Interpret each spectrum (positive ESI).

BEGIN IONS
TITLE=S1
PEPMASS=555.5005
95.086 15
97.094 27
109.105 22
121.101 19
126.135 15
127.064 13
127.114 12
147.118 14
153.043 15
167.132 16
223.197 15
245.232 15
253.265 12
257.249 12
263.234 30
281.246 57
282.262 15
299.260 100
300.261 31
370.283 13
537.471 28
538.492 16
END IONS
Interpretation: Composition C34H67O5+; not identified further. A better scan would help confirm this. Some main peaks are unassigned, so the spectrum may be mixed. Retention time: 9.5 min.

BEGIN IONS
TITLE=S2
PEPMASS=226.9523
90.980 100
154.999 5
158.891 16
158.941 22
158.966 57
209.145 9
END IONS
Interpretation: Reads as salt cluster ion (C3HO4F3Na3+). A better scan would help confirm this. (p = 0.95). Retention time: 9.9 min.

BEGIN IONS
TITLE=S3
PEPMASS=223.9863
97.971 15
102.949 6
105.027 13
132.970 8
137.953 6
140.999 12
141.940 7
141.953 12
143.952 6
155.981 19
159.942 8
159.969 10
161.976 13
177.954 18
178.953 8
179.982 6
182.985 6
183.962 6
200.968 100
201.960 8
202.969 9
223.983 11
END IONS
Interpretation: Reads as inorganic or metal-containing ion. A better scan would help confirm this. (p = 0.71). Retention time: 10.0 min.

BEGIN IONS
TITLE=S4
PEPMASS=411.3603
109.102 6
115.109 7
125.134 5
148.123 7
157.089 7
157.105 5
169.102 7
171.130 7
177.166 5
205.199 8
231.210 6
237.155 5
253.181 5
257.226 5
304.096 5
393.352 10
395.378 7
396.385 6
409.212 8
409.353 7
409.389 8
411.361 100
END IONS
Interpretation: Ion formula probably C29H47O+. A better scan would help confirm this. Retention time: 9.2 min.

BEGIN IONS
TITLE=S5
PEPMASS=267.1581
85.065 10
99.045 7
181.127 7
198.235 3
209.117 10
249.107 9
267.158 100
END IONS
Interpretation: Ion formula probably C15H23O4+. (p = 0.65). Retention time: 9.7 min.
Peaks: 85.065 = C5H9O+ | 99.045 = C5H7O2+ | 209.117 = C12H17O3+ (C3H6O lost) | 267.158 = C15H23O4+ precursor
Chance of each structure for C15H22O4 [M+H]+: COc1ccc(C(=O)CC(C)C)cc1OCCCO (10%) | none of these (90%)

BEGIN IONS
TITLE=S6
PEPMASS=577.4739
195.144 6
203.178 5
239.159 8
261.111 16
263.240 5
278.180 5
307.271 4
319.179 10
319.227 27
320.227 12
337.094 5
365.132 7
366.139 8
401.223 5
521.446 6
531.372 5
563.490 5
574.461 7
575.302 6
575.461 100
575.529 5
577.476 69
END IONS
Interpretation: Ion formula probably C34H66NaO5+. Another ion of the same compound would help confirm this. Retention time: 9.5 min.

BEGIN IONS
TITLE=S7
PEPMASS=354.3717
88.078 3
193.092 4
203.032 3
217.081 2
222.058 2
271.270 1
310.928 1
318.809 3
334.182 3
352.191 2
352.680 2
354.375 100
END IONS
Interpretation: Ion formula probably C23H48NO+. A better scan would help confirm this. Retention time: 9.2 min.

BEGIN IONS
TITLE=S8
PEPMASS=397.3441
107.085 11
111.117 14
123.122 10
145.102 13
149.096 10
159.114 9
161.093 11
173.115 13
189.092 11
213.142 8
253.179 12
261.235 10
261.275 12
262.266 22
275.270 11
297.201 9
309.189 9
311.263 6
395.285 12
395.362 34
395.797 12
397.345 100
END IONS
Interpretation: Ion formula probably C28H45O+. A better scan would help confirm this. Retention time: 9.4 min.

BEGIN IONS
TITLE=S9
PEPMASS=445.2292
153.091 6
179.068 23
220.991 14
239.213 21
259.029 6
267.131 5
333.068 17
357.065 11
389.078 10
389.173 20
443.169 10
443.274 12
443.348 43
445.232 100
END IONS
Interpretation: Ion formula probably C20H39NaO7P+. A better scan would help confirm this. Retention time: 9.8 min.

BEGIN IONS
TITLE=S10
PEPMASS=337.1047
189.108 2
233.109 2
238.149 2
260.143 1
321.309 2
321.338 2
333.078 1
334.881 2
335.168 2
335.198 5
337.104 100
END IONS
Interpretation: Ion formula probably C18H18NaO5+. Another ion of the same compound would help confirm this. Retention time: 9.5 min.

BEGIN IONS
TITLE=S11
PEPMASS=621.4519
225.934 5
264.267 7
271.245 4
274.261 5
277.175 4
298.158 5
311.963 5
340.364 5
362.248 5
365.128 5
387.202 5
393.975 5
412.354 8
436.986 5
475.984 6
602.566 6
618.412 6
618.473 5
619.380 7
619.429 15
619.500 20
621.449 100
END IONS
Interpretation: Ion formula probably C38H62NaO5+. Another ion of the same compound would help confirm this. Retention time: 9.2 min.

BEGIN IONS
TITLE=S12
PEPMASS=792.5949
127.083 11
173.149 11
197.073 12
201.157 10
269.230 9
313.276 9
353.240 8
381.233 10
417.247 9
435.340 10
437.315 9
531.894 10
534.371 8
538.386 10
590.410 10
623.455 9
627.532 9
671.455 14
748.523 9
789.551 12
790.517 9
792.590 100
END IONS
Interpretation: Ion formula probably C44H83NNaO9+. Another ion of the same compound would help confirm this. (p = 0.74). Retention time: 9.6 min.
Peaks: 435.340 = C25H48NaO4+ | 792.590 = C44H83NNaO9+ precursor

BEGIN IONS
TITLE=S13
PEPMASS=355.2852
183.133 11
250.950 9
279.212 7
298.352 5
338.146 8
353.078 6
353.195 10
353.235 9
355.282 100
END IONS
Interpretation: Ion formula probably C21H39O4+. A better scan would help confirm this. Retention time: 9.3 min.

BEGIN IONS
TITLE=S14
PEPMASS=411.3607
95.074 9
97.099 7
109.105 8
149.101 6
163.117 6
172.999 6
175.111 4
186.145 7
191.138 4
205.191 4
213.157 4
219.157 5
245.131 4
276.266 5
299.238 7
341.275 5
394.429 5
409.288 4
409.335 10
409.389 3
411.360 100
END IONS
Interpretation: Ion formula probably C29H47O+. A better scan would help confirm this. Retention time: 9.7 min.

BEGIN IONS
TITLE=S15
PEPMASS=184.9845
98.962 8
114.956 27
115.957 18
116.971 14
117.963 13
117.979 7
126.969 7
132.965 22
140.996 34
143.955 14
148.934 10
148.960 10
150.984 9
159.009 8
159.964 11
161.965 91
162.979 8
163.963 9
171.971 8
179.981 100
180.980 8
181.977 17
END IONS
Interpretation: Reads as inorganic or metal-containing ion. (p = 0.80). Retention time: 9.9 min.

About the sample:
Organism or sample type: Homo sapiens
MS platform: maXis
Extract: 80% methanol
Material: skin swab
Treatment: decomposition of donor body outdoors
Clinical group: deceased
Method: reverse phase C18, positive ESI, maXis II
Study: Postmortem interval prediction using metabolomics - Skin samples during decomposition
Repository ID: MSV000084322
